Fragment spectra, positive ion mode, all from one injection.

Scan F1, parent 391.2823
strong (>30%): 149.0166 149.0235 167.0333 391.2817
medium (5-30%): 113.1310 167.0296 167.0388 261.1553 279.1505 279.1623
Tentative composition C22H40NaO4+. It comes off at 188 s.

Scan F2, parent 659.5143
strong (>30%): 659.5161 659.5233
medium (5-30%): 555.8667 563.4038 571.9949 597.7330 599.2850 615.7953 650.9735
Likely inorganic or metal-containing ion. (p = 0.65). It comes off at 357 s.

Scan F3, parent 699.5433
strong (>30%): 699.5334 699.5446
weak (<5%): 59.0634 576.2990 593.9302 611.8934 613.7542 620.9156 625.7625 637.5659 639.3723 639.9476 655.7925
Likely inorganic or metal-containing ion. (p = 0.65). It comes off at 430 s.

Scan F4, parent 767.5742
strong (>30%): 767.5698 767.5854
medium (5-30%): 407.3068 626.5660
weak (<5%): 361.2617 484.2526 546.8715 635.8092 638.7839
Tentative composition C44H81NO7P+. What was isolated is the M+1 isotope of that ion. (p = 0.70). It comes off at 805 s.

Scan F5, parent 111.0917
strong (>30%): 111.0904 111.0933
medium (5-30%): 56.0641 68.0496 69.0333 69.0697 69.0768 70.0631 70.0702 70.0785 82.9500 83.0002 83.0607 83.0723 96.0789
Composition C6H11N2+; not identified further. It comes off at 1047 s.

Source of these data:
Source: Homo sapiens
Preparation in this study: Plasma lipid extraction; UPLC (ACQUITY H-Class) coupled to TripleTOF 5600 mass spectrometer.
Clinical group: healthy control
Material: plasma
Title: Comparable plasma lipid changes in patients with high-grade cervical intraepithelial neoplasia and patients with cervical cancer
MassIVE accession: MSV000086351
